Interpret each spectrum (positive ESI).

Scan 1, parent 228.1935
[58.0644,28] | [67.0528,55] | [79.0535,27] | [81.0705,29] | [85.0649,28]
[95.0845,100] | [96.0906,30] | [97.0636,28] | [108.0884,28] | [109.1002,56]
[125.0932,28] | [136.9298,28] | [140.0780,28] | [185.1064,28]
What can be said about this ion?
Tentative composition C13H26NO2+. Retention time: 1615 s.

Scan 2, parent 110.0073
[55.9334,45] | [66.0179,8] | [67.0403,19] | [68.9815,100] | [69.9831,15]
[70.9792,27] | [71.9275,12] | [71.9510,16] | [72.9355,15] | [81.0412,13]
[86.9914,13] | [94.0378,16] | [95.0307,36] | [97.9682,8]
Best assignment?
Unknown. Retention time: 140 s.

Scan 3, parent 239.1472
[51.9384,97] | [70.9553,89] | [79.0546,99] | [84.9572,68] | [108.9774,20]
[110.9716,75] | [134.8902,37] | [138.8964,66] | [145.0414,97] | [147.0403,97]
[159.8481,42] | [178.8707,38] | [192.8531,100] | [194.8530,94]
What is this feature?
By mass alone: 79.0546 C6H7+. Retention time: 275 s.

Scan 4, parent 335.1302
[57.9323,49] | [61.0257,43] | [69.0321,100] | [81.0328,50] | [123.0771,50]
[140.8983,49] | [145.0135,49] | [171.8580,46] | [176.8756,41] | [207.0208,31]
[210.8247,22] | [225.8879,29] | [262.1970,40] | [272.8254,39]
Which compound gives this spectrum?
Tentative composition C14H23O9+. This scan alone may not settle the call. Much of the strong signal is not assigned to this ion. Retention time: 315 s.

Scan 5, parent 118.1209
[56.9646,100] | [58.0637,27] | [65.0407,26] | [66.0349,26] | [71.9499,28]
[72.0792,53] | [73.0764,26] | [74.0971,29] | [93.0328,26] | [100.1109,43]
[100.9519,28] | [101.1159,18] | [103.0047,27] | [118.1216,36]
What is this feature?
Tentative composition C6H16NO+. This spectrum alone may not be enough to confirm it. Much of the strong signal is not assigned to this ion. Retention time: 124 s.

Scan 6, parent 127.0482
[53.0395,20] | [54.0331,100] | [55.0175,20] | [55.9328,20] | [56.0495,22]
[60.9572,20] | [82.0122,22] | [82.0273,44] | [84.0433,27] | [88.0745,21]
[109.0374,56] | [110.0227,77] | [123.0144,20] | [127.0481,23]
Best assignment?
Neutral losses: NH3 to 110.0227, H2O to 109.0374, HNCO to 84.0433, CH3NO to 82.0273. By mass alone: 110.0227 C5H4NO2+, 84.0433 C4H6NO+, 82.0273 C4H4NO+, 56.0495 C3H6N+, 55.0175 C3H3O+, 54.0331 C3H4N+. Retention time: 179 s.

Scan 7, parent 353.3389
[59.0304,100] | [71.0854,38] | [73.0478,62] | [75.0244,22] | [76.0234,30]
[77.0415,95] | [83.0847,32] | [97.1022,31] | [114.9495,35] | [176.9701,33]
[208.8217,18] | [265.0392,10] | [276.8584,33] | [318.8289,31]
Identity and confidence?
By mass alone: 83.0847 C6H11+, 71.0854 C5H11+. Retention time: 749 s.

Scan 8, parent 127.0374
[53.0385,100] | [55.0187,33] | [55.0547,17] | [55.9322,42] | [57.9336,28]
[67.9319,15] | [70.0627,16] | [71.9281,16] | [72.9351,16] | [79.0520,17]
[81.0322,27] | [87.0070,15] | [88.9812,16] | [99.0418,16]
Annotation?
Tentative composition C6H7O3+. Retention time: 680 s.

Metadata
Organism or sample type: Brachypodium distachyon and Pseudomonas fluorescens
Acquired on: 6520 Quadrupole Time-of-Flight LC/MS
Material: plant growth solution
Strain: Bd21 and SBW25
Dataset: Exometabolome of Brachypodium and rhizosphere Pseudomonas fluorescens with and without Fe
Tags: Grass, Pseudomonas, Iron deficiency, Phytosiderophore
